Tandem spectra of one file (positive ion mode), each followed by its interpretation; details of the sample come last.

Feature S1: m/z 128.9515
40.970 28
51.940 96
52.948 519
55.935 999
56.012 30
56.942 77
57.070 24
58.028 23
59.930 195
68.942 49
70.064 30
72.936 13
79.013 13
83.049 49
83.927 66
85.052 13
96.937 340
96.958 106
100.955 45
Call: Likely inorganic or metal-containing ion.

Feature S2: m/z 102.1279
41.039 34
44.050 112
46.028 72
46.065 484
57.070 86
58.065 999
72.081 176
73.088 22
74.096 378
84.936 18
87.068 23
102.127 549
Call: Likely Triethylamine, CCN(CC)CC (C6H15N, [M+H]+).
Assigned peaks: 102.127 C6H16N+ (precursor); 74.096 C4H12N+ loss of C2H4; 72.081 C4H10N+ loss of C2H6; 58.065 C3H8N+ loss of C3H8; 57.070 C4H9+ loss of C2H7N; 46.065 C2H8N+ loss of C4H8; 44.050 C2H6N+ loss of C4H10
Structure candidates for C6H15N [M+H]+, most likely first: 0.80 Triethylamine, CCN(CC)CC; 0.20 other

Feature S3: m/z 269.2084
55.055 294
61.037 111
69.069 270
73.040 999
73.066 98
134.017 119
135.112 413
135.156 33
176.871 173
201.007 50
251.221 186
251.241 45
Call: Fragments with one fitting formula: 69.069 C5H9+.

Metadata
Sample origin: Homo sapiens
Mass spectrometer: 6545 Q-TOF LC/MS
Dataset: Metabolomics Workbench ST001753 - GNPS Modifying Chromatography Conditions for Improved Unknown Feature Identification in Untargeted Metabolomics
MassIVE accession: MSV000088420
